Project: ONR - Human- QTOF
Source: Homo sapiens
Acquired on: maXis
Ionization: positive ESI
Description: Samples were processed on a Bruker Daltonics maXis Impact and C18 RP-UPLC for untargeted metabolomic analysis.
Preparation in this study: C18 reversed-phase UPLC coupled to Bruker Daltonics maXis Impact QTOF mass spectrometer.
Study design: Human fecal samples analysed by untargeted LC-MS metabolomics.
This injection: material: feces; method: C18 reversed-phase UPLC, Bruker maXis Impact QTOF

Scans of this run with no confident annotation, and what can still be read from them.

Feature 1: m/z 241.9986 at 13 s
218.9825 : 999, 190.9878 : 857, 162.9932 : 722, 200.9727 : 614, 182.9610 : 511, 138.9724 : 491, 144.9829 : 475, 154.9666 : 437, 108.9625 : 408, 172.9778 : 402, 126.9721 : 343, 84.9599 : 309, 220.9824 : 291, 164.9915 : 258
Reads as inorganic or metal-containing ion.

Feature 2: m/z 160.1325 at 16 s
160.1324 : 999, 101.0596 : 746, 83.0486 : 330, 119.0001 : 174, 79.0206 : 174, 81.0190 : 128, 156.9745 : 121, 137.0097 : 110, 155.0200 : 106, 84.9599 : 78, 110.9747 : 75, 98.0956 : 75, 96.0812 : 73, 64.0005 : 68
Best ion formula, uncertain: C8H18NO2+.
Peaks:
m/z 83.0486 C5H7O+ loss of C3H11NO
m/z 96.0812 C6H10N+ loss of C2H8O2
m/z 98.0956 C6H12N+ loss of C2H6O2
m/z 101.0596 C5H9O2+ loss of C3H9N
m/z 160.1324 C8H18NO2+ precursor

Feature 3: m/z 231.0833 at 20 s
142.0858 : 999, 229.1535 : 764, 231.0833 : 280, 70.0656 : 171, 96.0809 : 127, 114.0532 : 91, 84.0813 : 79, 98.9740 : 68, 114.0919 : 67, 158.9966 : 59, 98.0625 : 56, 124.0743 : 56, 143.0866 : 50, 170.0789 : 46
No annotation.

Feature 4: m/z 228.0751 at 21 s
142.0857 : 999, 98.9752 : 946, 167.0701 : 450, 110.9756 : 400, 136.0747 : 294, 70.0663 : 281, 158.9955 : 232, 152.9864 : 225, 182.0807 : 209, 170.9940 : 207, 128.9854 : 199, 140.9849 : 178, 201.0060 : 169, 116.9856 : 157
Probably not a sample metabolite as such: calcium adduct ion, CaC5H18NO6+.

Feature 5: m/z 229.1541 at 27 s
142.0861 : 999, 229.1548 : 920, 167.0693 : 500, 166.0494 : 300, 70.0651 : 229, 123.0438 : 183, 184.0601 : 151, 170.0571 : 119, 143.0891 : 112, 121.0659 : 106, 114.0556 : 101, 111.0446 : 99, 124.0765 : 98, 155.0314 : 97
Likely formula C11H20N2O3 ([M+H]+, ion C11H21N2O3+).
Peaks:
m/z 70.0651 C4H8N+
m/z 111.0446 C6H7O2+
m/z 114.0556 C5H8NO2+
m/z 123.0438 C7H7O2+
m/z 142.0861 C7H12NO2+ loss of C4H9NO
m/z 229.1548 C11H21N2O3+ precursor

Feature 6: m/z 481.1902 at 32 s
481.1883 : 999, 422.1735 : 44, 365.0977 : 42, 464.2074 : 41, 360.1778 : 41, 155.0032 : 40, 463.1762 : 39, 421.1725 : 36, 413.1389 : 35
Best ion formula, uncertain: C18H34NaO13+. A better scan would help confirm this.
Peaks:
m/z 360.1778 C17H28O8+•
m/z 463.1762 C18H32NaO12+ loss of H2O
m/z 481.1883 C18H34NaO13+ precursor

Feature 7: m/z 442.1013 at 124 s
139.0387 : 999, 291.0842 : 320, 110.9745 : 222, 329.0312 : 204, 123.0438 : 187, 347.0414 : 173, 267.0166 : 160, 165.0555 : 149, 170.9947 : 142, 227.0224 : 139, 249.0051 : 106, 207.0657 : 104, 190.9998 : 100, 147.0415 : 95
Fragments with one fitting formula: 139.0387 C7H7O3+, 123.0438 C7H7O2+.

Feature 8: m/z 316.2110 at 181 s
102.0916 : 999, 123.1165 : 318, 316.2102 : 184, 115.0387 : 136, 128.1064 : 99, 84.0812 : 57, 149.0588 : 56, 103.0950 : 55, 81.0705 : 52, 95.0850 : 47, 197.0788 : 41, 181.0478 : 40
Likely formula C16H29NO5 ([M+H]+, ion C16H30NO5+). Likely class: Fatty Acyls.
Peaks:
m/z 81.0705 C6H9+
m/z 84.0812 C5H10N+
m/z 95.0850 C7H11+
m/z 102.0916 C5H12NO+
m/z 115.0387 C5H7O3+
m/z 123.1165 C9H15+
m/z 128.1064 C7H14NO+
m/z 149.0588 C9H9O2+
m/z 316.2102 C16H30NO5+ precursor
Candidates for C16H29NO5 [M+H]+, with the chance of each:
COC(=O)CCC(=O)OCCN1C(C)(C)CC(O)CC1(C)C (0.11)
CC1(C)CC(OC(=O)CCCC(=O)O)CC(C)(C)N1CCO (in silico) (0.03)
COC(=O)CCC(=O)OC1CC(C)(C)N(CCO)C(C)(C)C1 (in silico) (0.03)
other (0.83)

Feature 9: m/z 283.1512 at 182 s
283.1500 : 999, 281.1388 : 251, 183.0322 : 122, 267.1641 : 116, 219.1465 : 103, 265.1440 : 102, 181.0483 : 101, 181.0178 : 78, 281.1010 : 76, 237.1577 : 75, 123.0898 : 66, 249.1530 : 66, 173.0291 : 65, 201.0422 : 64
Best ion formula, uncertain: C13H24NaO5+. A better scan would help confirm this.

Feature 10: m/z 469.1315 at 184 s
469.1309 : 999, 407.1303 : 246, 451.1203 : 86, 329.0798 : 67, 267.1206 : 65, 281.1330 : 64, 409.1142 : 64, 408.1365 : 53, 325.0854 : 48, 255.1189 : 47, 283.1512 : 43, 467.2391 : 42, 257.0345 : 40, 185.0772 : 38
Composition C19H26NaO12+; not identified further. A better scan would help confirm this.
Peaks:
m/z 185.0772 C7H14NaO4+
m/z 255.1189 C11H20NaO5+
m/z 267.1206 C12H20NaO5+
m/z 407.1303 C18H24NaO9+ loss of CH2O3
m/z 451.1203 C19H24NaO11+ loss of H2O
m/z 469.1309 C19H26NaO12+ precursor

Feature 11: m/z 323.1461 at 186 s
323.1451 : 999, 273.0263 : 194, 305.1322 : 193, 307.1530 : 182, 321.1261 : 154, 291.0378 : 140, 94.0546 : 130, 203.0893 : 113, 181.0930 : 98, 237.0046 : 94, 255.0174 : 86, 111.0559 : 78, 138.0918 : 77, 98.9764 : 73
Best ion formula, uncertain: C15H24NaO6+. A better scan would help confirm this.

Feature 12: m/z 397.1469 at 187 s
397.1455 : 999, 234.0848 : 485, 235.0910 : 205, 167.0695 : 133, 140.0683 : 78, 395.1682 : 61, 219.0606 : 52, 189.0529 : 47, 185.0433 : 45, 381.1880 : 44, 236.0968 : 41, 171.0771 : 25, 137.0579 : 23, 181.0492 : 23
Likely formula C17H26O9 ([M+Na]+, ion C17H26NaO9+). A better scan would help confirm this.
Peaks:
m/z 137.0579 C6H10NaO2+
m/z 167.0695 C9H11O3+
m/z 171.0771 C10H12NaO+
m/z 181.0492 C9H9O4+
m/z 185.0433 C8H9O5+
m/z 234.0848 C11H15NaO4+•
m/z 397.1455 C17H26NaO9+ precursor
Candidates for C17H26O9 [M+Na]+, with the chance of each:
Dihydrosyringin, COc1cc(CCCO)cc(OC)c1OC1OC(CO)C(O)C(O)C1O (0.19)
other (0.81)

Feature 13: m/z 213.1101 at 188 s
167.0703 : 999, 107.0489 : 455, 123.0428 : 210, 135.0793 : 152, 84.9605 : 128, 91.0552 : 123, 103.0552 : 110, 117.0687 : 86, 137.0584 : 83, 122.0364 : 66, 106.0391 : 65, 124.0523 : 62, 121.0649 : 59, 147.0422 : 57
Fragments with one fitting formula: 167.0703 C9H11O3+, 107.0489 C7H7O+, 106.0391 C5H4N3+.

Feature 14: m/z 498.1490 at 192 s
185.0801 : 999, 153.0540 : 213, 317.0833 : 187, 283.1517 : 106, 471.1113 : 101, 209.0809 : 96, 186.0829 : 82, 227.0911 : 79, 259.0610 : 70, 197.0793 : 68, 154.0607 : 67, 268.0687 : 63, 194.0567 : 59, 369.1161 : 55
Fragments with one fitting formula: 154.0607 C6H8N3O2+, 153.0540 C8H9O3+.

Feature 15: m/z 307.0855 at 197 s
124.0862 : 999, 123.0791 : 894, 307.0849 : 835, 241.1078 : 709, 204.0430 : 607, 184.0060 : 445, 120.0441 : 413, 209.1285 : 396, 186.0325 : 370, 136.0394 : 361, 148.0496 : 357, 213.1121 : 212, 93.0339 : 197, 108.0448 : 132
[M+H]+ of C13H14N4O3S, probably Cc1cc(C)nc(NS(=O)(=O)c2ccc(NC=O)cc2)n1. Likely class: Benzene and substituted derivatives.
Peaks:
m/z 93.0339 C6H5O+
m/z 108.0448 C6H6NO+
m/z 120.0441 C7H6NO+
m/z 123.0791 C6H9N3+•
m/z 124.0862 C6H10N3+
m/z 136.0394 C7H6NO2+
m/z 148.0496 C7H6N3O+
m/z 184.0060 C7H6NO3S+
m/z 186.0325 C6H8N3O2S+
m/z 204.0430 C6H10N3O3S+
m/z 213.1121 C12H13N4+ loss of CH2O3S
m/z 241.1078 C13H13N4O+ loss of H2O2S
m/z 307.0849 C13H15N4O3S+ precursor
Candidates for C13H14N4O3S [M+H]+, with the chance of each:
Cc1cc(C)nc(NS(=O)(=O)c2ccc(NC=O)cc2)n1 (0.71)
other (0.29)

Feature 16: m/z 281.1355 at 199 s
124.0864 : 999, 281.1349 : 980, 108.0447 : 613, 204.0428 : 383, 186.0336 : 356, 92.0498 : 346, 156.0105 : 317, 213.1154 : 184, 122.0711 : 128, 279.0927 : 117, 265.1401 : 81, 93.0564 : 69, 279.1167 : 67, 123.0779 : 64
Fragments with one fitting formula: 124.0864 C6H10N3+, 122.0711 C6H8N3+.

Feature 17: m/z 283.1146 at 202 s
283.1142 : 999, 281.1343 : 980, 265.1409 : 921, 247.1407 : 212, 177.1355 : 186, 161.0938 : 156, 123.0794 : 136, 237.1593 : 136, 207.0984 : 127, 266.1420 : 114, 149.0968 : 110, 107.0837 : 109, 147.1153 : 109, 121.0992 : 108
Best ion formula, uncertain: C12H20NaO6+.

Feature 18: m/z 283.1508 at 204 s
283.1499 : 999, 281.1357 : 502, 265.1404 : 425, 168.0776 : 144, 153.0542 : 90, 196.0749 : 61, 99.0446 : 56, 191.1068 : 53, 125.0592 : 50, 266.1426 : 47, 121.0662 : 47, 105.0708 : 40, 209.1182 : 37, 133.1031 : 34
Best ion formula, uncertain: C13H24NaO5+.

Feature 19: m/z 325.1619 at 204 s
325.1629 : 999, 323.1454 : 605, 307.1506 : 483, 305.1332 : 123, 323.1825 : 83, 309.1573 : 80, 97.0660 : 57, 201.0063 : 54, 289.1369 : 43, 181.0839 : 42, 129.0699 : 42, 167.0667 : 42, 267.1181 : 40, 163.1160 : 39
Best ion formula, uncertain: C15H26NaO6+.

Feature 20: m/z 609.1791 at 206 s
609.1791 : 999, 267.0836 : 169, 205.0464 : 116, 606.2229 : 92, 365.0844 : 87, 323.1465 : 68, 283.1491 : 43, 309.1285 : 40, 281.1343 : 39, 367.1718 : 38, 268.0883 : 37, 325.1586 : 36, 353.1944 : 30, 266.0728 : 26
Likely formula C26H34O15 ([M+Na]+, ion C26H34NaO15+).
Peaks:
m/z 205.0464 C9H10NaO4+
m/z 267.0836 C11H16NaO6+
m/z 281.1343 C13H22NaO5+
m/z 323.1465 C15H24NaO6+
m/z 325.1586 C24H21O+
m/z 353.1944 C19H29O6+
m/z 367.1718 C17H28NaO7+
m/z 609.1791 C26H34NaO15+ precursor
Candidates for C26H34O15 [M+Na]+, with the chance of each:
COc1cc(C(=O)OCC2OC(Oc3c(OC)cc(C(O)C(O)CO)cc3OC)C(O)C(O)C2O)cc(OC)c1O (in silico) (0.12)
COc1cc(C(=O)OCC2OC(OC(CO)C(O)c3cc(OC)c(O)c(OC)c3)C(O)C(O)C2O)cc(OC)c1O (0.11)
other (0.77)

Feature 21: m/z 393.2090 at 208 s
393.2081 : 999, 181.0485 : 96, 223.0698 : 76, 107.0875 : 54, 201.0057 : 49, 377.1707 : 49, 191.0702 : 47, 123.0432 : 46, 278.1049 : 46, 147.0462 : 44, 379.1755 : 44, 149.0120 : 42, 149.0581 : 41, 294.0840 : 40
Best ion formula, uncertain: C16H34NaO9+. This ion alone may not settle the call.

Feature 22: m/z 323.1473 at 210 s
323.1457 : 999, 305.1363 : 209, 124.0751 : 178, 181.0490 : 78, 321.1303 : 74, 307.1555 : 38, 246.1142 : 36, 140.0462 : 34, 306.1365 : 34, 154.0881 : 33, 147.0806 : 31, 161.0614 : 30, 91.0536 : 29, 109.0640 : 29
Best ion formula, uncertain: C15H24NaO6+. A better scan would help confirm this.

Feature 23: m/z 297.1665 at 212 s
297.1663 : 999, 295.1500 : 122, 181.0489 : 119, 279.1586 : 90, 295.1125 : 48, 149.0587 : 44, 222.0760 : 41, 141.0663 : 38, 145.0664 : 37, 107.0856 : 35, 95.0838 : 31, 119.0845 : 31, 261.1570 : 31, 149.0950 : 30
Fragments with one fitting formula: 119.0845 C9H11+, 107.0856 C8H11+.

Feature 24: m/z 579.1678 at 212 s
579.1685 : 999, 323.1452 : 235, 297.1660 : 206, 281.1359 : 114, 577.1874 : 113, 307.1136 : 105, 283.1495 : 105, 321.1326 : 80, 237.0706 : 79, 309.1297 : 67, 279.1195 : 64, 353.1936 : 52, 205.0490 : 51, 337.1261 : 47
Composition C25H32NaO14+; not identified further. A better scan would help confirm this.
Peaks:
m/z 205.0490 C11H9O4+
m/z 279.1195 C13H20NaO5+
m/z 281.1359 C13H22NaO5+
m/z 297.1660 C14H26NaO5+
m/z 307.1136 C14H20NaO6+
m/z 309.1297 C14H22NaO6+
m/z 321.1326 C17H21O6+
m/z 323.1452 C15H24NaO6+
m/z 579.1685 C25H32NaO14+ precursor

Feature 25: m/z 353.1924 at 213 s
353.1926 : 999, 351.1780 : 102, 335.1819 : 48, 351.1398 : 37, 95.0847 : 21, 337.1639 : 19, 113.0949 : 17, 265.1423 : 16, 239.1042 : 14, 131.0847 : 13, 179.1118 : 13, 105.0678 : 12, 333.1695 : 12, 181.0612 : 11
Best ion formula, uncertain: C17H30NaO6+.

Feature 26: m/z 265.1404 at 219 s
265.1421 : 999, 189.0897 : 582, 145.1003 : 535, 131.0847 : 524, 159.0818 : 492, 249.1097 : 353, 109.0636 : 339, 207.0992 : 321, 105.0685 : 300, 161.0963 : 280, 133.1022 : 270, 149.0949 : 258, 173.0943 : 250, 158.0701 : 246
Fragments with one fitting formula: 158.0701 C9H8N3+.

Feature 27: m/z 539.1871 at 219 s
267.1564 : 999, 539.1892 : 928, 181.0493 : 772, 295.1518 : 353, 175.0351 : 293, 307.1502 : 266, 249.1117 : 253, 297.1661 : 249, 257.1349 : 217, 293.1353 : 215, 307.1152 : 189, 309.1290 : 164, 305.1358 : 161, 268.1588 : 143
Best ion formula, uncertain: C27H32NaO10+. A better scan would help confirm this.
Peaks:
m/z 175.0351 C8H8NaO3+
m/z 181.0493 C9H9O4+
m/z 249.1117 C14H17O4+
m/z 257.1349 C11H22NaO5+
m/z 267.1564 C13H24NaO4+
m/z 293.1353 C14H22NaO5+
m/z 295.1518 C14H24NaO5+
m/z 305.1358 C15H22NaO5+
m/z 307.1152 C14H20NaO6+
m/z 307.1502 C15H24NaO5+
m/z 309.1290 C14H22NaO6+
m/z 539.1892 C27H32NaO10+ precursor

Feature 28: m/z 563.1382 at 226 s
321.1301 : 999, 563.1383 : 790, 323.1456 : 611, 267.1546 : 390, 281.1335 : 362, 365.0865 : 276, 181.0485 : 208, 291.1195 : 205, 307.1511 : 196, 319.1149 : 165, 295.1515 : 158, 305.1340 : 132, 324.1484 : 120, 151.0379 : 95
Best ion formula, uncertain: C24H28NaO14+. A better scan would help confirm this.
Peaks:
m/z 151.0379 C8H7O3+
m/z 181.0485 C9H9O4+
m/z 291.1195 C14H20NaO5+
m/z 305.1340 C15H22NaO5+
m/z 319.1149 C15H20NaO6+
m/z 321.1301 C15H22NaO6+
m/z 365.0865 C17H17O9+
m/z 563.1383 C24H28NaO14+ precursor
Candidates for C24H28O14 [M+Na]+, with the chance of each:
COc1cc(C(=O)OCC2OC(Oc3c(OC)cc(C(=O)O)cc3OC)C(O)C(O)C2O)cc(OC)c1O (0.21)
COc1cc(C(=O)OCC2OC(OC(=O)c3cc(OC)c(O)c(OC)c3)C(O)C(O)C2O)cc(OC)c1O (0.09)
other (0.70)

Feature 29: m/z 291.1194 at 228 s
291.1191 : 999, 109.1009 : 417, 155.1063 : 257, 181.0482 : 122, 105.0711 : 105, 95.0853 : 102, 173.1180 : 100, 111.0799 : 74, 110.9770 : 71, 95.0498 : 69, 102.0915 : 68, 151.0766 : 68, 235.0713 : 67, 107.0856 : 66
Best ion formula, uncertain: C14H20NaO5+.
Peaks:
m/z 95.0498 C6H7O+
m/z 95.0853 C7H11+
m/z 107.0856 C8H11+
m/z 109.1009 C8H13+
m/z 111.0799 C7H11O+
m/z 155.1063 C9H15O2+
m/z 181.0482 C9H9O4+
m/z 291.1191 C14H20NaO5+ precursor
Candidates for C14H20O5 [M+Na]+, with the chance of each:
CCCCCc1oc(CCC(=O)O)c(C(=O)O)c1C (0.31)
3,4-dimethyl-5-carboxyethyl-2-furanpentanoic acid, Cc1c(CCCCC(=O)O)oc(CCC(=O)O)c1C (0.05)
other (0.64)
